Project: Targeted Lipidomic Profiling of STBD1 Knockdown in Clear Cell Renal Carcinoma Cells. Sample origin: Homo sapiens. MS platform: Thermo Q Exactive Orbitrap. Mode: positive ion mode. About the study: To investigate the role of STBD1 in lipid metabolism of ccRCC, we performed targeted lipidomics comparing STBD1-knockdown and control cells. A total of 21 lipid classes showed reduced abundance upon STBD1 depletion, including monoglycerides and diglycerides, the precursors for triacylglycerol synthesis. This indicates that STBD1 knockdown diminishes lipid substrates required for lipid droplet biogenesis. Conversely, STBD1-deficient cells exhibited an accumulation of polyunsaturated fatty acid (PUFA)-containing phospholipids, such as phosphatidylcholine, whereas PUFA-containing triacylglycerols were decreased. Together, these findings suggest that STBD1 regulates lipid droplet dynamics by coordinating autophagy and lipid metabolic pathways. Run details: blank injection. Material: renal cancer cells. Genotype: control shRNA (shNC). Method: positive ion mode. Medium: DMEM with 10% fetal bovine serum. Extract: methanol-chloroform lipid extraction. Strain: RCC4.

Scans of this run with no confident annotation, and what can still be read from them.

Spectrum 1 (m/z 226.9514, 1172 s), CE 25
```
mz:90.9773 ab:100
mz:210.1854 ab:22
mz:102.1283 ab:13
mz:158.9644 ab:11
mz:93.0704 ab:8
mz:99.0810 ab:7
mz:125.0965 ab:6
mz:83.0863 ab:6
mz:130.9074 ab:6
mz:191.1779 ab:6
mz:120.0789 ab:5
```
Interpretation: Reads as salt cluster ion (C3HO4F3Na3+). The spectrum may be mixed.

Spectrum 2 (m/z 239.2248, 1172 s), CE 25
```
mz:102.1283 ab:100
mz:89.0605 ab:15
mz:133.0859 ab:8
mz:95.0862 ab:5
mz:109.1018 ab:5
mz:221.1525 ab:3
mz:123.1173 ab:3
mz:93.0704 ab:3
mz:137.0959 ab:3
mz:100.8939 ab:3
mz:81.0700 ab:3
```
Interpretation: Low-mass fragments fit 102.1283 C6H16N+. No confident formula. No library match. The spectrum may be mixed.

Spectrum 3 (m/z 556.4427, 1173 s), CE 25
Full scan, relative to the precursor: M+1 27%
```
mz:89.0604 ab:100 C4H9O2+
mz:133.0861 ab:77 C6H13O3+
mz:177.1126 ab:24 C8H17O4+
mz:311.2961 ab:24
mz:488.7091 ab:20
mz:126.0953 ab:18
mz:409.1568 ab:18
mz:450.3671 ab:17
```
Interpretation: [M+NH4]+ of C28H58O9; a weak lead is Octaethylene glycol monododecyl ether, CCCCCCCCCCCCOCCOCCOCCOCCOCCOCCOCCOCCO or something close to it. Class: Organooxygen compounds.
Chance of each structure for C28H58O9 [M+NH4]+: Octaethylene glycol monododecyl ether, CCCCCCCCCCCCOCCOCCOCCOCCOCCOCCOCCOCCO, p=0.43; other, p=0.57

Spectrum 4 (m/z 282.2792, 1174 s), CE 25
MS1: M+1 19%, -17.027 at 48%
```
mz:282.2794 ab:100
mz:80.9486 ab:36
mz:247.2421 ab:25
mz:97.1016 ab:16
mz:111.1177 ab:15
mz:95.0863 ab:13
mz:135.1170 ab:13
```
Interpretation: Ion formula C18H36NO+; adduct and structure open.

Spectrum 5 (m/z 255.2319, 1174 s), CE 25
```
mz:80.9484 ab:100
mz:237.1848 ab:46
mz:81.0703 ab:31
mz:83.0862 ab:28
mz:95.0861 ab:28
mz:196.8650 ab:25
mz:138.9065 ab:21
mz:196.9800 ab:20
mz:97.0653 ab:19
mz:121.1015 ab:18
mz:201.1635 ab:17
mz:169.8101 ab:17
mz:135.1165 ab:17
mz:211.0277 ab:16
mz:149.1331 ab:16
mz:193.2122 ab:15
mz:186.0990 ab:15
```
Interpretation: Tentative composition C16H31O2+. This spectrum alone may not be enough to confirm it. Some main peaks are unassigned, so the spectrum may be mixed. The spectrum may be mixed.

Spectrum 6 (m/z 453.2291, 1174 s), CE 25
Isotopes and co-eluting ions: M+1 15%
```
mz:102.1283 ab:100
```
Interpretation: Low-mass fragments fit 102.1283 C6H16N+. Candidate ion formulas, none certain: C28H29N4O2+ 0.11. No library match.

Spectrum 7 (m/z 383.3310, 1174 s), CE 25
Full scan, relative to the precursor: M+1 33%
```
mz:383.3311 ab:100 C27H43O+ (precursor)
mz:81.0707 ab:8 C6H9+
mz:109.1017 ab:3 C8H13+
mz:184.0515 ab:3
mz:253.9660 ab:3
mz:145.8278 ab:2
```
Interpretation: Tentative composition C27H43O+.
Chance of each structure for C27H42O [M+H]+: CC(C)CCCC(C)C1CCC2C3C(C=O)=C4C=CCCC4(C)C3CCC12C, p=0.27; CC(C)CCCC(C)C1CCC2C3CC(=O)C4=CC=CCC4(C)C3CCC12C, p=0.09; CC(C=O)CCCC(C)C1CCC2C3C=CC4=CCCCC4(C)C3CCC12C, p=0.07; other, p=0.57

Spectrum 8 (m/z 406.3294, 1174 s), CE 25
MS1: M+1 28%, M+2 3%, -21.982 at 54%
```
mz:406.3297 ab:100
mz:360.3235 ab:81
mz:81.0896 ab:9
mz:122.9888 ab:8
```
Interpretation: Tentative composition C23H45NNaO3+. A better scan would help confirm this.
